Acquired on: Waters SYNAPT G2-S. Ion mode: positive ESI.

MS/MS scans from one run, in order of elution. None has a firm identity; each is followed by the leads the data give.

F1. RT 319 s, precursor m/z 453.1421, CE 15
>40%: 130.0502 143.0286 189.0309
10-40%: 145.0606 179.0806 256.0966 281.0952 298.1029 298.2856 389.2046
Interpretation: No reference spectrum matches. No formula scored well. Small ions: 145.0606 C5H9N2O3+, 130.0502 C5H8NO3+. The spectrum may be mixed.

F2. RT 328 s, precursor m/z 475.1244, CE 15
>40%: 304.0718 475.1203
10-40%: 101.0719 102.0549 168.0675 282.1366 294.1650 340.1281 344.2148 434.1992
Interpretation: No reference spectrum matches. No formula scored well. Small ions: 102.0549 C4H8NO2+, 101.0719 C4H9N2O+. The spectrum may be mixed.

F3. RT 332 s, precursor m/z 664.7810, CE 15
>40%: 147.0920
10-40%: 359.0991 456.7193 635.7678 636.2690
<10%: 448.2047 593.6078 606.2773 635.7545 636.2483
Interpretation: Likely multiply charged ion. Another ion of the same compound would help confirm this. The spectrum may be mixed.

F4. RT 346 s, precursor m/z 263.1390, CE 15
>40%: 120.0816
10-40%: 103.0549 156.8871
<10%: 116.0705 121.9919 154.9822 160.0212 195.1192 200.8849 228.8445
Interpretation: Likely formula C14H18N2O3 ([M+H]+, ion C14H19N2O3+). Likely class: Carboxylic acids and derivatives.

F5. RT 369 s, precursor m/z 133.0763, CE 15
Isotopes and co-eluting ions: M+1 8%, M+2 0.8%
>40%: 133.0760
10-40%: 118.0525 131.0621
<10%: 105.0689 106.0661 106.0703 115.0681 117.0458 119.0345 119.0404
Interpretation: Tentative composition C8H9N2+. This spectrum alone may not be enough to confirm it.

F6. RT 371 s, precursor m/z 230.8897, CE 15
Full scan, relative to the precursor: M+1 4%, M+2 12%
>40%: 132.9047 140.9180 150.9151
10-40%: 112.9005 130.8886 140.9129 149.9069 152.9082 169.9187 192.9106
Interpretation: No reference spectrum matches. No formula scored well.

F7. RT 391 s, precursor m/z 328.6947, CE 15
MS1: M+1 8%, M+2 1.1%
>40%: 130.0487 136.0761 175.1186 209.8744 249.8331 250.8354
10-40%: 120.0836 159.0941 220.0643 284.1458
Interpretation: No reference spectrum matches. No formula scored well.

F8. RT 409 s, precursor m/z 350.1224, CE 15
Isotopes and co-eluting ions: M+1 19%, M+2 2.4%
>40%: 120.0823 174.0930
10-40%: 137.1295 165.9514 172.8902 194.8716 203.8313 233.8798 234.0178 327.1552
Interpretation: Tentative composition C17H20NO7+. Much of the strong signal is not assigned to this ion.

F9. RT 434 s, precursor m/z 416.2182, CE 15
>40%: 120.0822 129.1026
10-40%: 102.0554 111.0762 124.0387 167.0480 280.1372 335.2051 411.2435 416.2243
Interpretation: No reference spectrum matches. No formula scored well. Small ions: 129.1026 C6H13N2O+, 102.0554 C4H8NO2+. The spectrum may be mixed.

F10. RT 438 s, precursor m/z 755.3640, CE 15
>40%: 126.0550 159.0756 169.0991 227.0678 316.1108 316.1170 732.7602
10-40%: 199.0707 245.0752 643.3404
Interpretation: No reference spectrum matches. No formula scored well. The spectrum may be mixed.

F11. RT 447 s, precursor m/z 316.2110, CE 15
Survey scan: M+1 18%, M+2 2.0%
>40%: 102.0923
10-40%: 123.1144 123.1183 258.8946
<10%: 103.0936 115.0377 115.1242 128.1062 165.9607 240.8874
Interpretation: Tentative composition C16H30NO5+.

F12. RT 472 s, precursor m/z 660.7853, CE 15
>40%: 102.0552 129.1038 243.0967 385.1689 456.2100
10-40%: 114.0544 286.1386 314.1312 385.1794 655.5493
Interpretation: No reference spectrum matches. No formula scored well. Small ions: 102.0552 C4H8NO2+. The spectrum may be mixed.

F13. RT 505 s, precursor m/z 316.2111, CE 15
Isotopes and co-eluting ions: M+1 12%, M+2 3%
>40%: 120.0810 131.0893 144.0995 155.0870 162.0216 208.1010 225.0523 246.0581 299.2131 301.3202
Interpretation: Tentative composition C16H30NO5+. This spectrum alone may not be enough to confirm it. Much of the strong signal is not assigned to this ion.

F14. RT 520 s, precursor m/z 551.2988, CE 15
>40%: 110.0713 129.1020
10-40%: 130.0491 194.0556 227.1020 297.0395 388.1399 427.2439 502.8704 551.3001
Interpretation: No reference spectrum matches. No formula scored well. Small ions: 110.0713 C5H8N3+. The spectrum may be mixed.

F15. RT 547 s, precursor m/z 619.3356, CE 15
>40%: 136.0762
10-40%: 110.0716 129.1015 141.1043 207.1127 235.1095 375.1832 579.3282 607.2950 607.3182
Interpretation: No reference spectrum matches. No formula scored well. Small ions: 136.0762 C8H10NO+, 110.0716 C5H8N3+. The spectrum may be mixed.
